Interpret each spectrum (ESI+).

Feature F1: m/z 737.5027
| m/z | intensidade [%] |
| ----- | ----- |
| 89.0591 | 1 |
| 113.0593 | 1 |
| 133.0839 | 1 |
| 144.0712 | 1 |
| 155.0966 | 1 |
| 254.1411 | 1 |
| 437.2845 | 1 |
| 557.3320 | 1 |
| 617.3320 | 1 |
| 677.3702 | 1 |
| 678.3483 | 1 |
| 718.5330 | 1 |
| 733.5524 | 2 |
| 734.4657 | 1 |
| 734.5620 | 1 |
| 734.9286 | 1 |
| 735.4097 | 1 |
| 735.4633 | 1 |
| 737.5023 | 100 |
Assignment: The ion is C36H74NaO13+. Another ion of the same compound would help confirm this. RT = 6.6 min

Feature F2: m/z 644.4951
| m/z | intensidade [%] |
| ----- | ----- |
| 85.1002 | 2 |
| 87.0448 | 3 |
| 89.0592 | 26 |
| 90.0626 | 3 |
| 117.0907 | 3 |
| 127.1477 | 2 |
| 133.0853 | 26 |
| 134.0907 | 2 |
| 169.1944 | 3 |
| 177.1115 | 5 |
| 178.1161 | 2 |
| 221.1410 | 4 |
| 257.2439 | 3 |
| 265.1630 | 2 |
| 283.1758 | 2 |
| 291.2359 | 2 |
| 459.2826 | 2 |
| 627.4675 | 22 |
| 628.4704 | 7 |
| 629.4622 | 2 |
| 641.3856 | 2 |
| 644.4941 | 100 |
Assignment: Mass differences fit NH3 to 627.4675. Tentatively CCCCCCCCCCCCOCCOCCOCCOCCOCCOCCOCCOCCOCCOCCO or a related isomer (C32H66O11, [M+NH4]+). Class: Organooxygen compounds. Confidence 0.50. RT = 6.7 min.
Possible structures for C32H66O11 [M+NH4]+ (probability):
CCCCCCCCCCCCOCCOCCOCCOCCOCCOCCOCCOCCOCCOCCO (50%)
not listed (50%)

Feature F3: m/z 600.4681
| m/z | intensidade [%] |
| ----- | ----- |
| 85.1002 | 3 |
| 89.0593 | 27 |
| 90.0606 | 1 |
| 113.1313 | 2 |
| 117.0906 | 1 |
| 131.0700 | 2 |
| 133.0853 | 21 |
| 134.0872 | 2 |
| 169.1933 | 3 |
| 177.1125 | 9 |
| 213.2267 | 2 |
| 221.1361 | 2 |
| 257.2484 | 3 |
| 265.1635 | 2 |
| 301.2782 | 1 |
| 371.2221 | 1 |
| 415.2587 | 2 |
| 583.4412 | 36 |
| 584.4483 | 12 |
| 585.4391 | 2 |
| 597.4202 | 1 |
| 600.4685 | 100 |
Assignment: Mass differences fit NH3 to 583.4412. Tentatively Polidocanol, CCCCCCCCCCCCOCCOCCOCCOCCOCCOCCOCCOCCOCCO or a related isomer (C30H62O10, [M+NH4]+). Class: Organooxygen compounds. Confidence 0.55. RT = 6.7 min.
Possible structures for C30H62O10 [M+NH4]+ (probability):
Polidocanol, CCCCCCCCCCCCOCCOCCOCCOCCOCCOCCOCCOCCOCCO (55%)
not listed (45%)

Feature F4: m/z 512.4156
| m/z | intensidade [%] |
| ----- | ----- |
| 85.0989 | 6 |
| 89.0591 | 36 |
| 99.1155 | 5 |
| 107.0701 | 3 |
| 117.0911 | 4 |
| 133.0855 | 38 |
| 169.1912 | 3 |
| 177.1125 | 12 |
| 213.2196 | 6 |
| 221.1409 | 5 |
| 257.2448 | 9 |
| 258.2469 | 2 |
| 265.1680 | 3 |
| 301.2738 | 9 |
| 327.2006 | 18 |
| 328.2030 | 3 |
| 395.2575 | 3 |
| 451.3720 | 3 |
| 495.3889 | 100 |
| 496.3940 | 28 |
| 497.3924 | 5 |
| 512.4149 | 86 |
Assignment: Mass differences fit NH3 to 495.3889. Tentatively Dodecylheptaglycol, CCCCCCCCCCCCOCCOCCOCCOCCOCCOCCOCCO or a related isomer (C26H54O8, [M+NH4]+). Class: Organooxygen compounds. Confidence 0.69. RT = 6.7 min.
Possible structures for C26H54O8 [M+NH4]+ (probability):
Dodecylheptaglycol, CCCCCCCCCCCCOCCOCCOCCOCCOCCOCCOCCO (69%)
not listed (31%)

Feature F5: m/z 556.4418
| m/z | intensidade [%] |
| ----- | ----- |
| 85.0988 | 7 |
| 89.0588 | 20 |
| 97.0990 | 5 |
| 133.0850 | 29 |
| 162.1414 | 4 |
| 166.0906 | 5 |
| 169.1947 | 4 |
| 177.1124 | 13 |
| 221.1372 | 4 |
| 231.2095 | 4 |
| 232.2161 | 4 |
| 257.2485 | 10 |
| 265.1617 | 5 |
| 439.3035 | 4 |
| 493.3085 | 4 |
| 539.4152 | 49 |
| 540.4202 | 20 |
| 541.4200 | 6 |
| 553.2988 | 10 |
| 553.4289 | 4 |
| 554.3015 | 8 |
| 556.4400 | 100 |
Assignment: Mass differences fit NH3 to 539.4152. C28H62NO9+; most likely C28H58O9 as [M+NH4]+. No structure assigned. A better scan would help confirm this. Confidence 0.83. RT = 6.7 min.
Possible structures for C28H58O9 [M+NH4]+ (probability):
Octaethylene glycol monododecyl ether, CCCCCCCCCCCCOCCOCCOCCOCCOCCOCCOCCOCCO (39%)
CCCCCCOCCOCCOCCOCCOCCOCCOCCOCCOCCCCCC (3%)
not listed (58%)

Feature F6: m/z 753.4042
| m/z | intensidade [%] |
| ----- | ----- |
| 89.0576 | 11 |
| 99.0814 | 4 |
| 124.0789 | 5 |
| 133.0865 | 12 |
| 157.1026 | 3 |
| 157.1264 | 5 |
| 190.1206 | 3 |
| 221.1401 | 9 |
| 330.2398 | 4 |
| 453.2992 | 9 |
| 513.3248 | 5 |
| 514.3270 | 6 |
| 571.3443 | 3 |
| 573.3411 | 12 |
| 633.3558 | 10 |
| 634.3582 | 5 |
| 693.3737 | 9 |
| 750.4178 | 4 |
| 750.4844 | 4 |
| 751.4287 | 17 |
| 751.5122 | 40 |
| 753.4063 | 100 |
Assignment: Mass differences fit C6H12O6 to 573.3411. No confident formula. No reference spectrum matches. RT = 6.8 min

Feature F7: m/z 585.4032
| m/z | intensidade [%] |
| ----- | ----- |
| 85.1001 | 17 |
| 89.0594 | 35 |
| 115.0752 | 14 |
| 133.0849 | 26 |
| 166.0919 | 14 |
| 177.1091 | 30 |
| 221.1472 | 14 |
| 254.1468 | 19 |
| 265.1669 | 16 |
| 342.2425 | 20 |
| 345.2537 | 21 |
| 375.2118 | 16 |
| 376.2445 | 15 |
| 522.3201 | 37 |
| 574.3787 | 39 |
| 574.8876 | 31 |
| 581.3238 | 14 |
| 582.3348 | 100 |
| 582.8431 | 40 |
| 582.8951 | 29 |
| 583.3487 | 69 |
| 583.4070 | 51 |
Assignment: Fragments with one fitting formula: 115.0752 C6H11O2+, 89.0594 C4H9O2+, 85.1001 C6H13+. No confident formula. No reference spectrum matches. RT = 6.8 min

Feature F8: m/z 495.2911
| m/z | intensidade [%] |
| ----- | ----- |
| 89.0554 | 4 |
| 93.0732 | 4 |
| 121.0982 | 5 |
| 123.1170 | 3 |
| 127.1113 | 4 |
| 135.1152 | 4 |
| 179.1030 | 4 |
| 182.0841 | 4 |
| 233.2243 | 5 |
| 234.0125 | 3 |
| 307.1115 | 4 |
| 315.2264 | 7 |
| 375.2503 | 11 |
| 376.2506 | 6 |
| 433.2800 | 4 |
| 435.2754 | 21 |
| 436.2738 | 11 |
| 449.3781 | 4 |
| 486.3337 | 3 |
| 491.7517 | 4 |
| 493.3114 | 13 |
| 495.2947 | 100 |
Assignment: Mass differences fit C6H12O6 to 315.2264. Tentative composition C25H44NaO8+. A better scan would help confirm this. RT = 6.8 min

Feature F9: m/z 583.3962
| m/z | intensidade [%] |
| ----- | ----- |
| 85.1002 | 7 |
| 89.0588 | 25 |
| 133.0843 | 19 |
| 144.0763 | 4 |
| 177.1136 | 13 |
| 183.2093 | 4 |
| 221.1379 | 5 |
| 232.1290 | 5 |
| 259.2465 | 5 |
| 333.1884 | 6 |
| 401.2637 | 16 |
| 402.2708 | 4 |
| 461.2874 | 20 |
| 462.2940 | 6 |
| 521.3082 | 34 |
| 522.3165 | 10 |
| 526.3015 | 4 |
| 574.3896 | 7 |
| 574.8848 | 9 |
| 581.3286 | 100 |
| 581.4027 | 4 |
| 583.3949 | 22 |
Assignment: Tentative composition C29H57O11+. The selected precursor is its M+2 isotope peak. RT = 6.8 min

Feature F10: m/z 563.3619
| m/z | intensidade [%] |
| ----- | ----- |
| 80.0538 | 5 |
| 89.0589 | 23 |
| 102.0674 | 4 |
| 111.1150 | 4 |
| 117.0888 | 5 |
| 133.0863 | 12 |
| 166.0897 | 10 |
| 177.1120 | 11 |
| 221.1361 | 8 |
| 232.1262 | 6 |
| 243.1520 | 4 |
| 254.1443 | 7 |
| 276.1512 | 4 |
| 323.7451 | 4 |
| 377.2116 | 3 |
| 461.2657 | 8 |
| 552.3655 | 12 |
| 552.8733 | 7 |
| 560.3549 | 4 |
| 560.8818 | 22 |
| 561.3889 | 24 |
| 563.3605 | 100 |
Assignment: Fragments with one fitting formula: 89.0589 C4H9O2+. No confident formula. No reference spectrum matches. RT = 6.8 min

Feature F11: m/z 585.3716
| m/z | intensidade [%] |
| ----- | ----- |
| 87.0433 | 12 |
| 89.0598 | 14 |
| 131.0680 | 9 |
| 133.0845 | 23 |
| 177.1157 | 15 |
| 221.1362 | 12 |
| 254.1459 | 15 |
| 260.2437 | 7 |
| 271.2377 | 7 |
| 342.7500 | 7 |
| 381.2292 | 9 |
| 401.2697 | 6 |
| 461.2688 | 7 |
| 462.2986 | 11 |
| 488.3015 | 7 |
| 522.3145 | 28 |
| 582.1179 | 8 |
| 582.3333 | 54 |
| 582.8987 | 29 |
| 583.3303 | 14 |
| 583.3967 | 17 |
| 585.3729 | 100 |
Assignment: Fragments with one fitting formula: 89.0598 C4H9O2+, 87.0433 C4H7O2+. No confident formula. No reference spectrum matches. RT = 6.8 min

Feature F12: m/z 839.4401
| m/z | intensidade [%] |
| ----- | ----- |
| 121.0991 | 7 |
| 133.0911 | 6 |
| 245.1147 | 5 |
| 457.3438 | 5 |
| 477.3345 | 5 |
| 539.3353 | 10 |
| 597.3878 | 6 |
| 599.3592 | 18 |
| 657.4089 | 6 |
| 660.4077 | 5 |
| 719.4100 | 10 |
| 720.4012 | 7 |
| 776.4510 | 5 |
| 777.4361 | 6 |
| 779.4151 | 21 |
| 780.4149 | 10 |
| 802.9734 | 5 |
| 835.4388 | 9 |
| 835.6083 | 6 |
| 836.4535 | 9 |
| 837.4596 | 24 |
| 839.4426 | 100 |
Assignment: Mass differences fit C2H4O2 to 779.4151. Fragment formulas: 779.4151 C39H64NaO14+, 539.3353 C31H48NaO6+. Tentative composition C41H68NaO16+. RT = 6.8 min

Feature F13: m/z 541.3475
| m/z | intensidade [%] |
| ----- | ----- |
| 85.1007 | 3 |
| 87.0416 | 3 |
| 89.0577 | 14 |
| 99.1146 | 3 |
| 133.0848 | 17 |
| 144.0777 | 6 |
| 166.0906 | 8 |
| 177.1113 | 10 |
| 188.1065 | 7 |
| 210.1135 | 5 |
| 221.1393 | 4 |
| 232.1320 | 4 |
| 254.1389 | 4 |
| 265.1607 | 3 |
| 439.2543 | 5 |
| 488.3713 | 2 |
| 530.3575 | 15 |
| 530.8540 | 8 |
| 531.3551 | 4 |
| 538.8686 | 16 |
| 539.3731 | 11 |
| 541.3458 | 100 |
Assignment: Fragments with one fitting formula: 85.1007 C6H13+. No confident formula. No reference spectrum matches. RT = 6.8 min

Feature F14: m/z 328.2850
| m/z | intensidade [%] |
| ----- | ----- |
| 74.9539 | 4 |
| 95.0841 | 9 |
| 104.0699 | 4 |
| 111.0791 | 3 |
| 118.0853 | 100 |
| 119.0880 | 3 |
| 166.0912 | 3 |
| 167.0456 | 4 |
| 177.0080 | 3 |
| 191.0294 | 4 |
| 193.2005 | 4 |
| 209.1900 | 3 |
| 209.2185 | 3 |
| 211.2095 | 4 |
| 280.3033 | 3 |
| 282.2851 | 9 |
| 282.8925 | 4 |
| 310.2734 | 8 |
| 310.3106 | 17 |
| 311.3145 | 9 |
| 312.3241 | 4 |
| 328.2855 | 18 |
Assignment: Tentatively Val-C14:0, CCCCCCCCCCCCCC(=O)NC(C(=O)O)C(C)C or a related isomer (C19H37NO3, [M+H]+). A better scan would help confirm this. Confidence 0.54. RT = 6.8 min.
Possible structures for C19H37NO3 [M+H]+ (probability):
Val-C14:0, CCCCCCCCCCCCCC(=O)NC(C(=O)O)C(C)C (18%)
not listed (82%)

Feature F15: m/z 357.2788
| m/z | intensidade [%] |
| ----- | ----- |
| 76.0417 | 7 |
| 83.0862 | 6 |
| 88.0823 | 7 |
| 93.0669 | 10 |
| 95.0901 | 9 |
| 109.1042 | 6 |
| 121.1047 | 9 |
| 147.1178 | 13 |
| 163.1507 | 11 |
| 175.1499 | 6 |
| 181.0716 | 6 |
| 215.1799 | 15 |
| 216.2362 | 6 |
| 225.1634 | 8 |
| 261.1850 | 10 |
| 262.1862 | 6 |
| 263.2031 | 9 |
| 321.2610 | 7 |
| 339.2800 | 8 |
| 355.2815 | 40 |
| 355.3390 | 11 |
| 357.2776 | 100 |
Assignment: Tentative composition C24H37O2+. RT = 6.8 min

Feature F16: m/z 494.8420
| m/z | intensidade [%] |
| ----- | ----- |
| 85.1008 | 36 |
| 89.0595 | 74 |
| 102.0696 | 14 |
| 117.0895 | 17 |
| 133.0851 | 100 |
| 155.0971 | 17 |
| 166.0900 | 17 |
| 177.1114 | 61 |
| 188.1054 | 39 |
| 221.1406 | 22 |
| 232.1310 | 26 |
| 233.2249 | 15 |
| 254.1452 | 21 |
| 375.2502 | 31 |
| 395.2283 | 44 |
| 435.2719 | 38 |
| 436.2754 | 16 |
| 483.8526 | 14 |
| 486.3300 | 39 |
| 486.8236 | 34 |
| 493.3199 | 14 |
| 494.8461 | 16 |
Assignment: Fragments with one fitting formula: 89.0595 C4H9O2+, 85.1008 C6H13+. No confident formula. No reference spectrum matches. RT = 6.8 min

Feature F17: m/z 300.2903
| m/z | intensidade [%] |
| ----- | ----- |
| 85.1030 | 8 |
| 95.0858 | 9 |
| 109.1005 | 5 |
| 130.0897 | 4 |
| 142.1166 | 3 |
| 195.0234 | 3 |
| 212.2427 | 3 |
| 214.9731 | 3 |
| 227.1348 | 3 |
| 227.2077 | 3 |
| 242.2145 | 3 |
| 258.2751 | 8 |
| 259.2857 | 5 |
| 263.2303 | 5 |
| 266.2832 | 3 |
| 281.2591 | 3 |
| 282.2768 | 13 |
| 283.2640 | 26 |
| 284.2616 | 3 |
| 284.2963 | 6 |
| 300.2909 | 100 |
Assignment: Mass differences fit NH3 to 283.2640. The ion is C18H38NO2+. RT = 6.8 min

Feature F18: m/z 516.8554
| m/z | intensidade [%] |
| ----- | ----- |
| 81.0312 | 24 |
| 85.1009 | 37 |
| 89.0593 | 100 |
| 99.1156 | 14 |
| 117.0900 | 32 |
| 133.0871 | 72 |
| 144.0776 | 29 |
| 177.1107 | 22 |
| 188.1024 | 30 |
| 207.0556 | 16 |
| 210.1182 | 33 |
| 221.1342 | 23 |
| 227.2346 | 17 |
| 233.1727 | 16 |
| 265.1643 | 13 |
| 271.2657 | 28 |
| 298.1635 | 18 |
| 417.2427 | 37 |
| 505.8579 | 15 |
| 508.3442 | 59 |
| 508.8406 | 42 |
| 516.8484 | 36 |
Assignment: Fragments with one fitting formula: 89.0593 C4H9O2+, 85.1009 C6H13+. No confident formula. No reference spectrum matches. RT = 6.9 min

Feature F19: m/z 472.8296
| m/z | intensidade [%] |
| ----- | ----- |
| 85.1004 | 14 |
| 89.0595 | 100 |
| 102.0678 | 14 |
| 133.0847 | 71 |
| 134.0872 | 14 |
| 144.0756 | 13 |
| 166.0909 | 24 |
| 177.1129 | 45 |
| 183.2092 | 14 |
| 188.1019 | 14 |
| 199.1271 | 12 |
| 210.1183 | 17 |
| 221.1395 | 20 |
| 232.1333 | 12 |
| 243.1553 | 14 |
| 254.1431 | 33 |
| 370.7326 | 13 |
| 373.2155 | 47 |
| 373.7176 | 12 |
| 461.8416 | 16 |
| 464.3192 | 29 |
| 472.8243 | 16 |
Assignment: Fragments with one fitting formula: 144.0756 C5H10N3O2+, 89.0595 C4H9O2+, 85.1004 C6H13+. No confident formula. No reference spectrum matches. RT = 6.9 min

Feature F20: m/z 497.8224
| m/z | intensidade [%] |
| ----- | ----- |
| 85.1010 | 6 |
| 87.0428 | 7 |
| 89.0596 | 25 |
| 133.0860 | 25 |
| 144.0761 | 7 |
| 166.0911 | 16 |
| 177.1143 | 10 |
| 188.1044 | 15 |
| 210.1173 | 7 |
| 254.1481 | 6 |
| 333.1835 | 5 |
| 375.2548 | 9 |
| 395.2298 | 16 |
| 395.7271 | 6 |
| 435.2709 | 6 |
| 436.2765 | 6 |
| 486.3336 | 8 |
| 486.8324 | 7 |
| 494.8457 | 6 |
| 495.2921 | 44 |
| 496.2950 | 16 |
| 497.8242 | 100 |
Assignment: Fragments with one fitting formula: 144.0761 C5H10N3O2+, 89.0596 C4H9O2+, 85.1010 C6H13+. No confident formula. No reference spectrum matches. RT = 6.9 min

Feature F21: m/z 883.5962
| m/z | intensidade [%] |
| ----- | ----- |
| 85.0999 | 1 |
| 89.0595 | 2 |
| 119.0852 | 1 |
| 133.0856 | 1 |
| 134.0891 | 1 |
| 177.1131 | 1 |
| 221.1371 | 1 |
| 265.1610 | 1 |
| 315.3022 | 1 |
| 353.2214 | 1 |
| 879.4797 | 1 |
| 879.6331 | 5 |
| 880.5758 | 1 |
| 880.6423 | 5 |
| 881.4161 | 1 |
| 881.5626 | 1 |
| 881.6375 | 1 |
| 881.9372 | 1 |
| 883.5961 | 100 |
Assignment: Tentative composition C43H88NaO16+. Another ion of the same compound would help confirm this. RT = 6.9 min

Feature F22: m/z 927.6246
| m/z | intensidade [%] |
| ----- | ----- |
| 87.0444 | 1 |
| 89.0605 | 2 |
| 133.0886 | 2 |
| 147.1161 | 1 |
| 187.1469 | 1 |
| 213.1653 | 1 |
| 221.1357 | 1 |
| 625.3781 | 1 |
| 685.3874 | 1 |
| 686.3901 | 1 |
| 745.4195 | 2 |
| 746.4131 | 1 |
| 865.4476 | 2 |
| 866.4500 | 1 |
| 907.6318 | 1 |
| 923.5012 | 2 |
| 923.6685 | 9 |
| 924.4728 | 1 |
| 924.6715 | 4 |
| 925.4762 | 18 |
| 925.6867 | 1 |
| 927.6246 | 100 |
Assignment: Fragments with one fitting formula: 147.1161 C11H15+, 87.0444 C4H7O2+. No confident formula. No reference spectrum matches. RT = 6.9 min

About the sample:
Organism or sample type: Homo sapiens
Acquired on: maXis
Study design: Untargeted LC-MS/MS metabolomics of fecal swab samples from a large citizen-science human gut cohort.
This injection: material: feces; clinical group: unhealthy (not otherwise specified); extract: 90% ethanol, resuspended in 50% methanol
Data set: AmericanGut3K dataset
Accession: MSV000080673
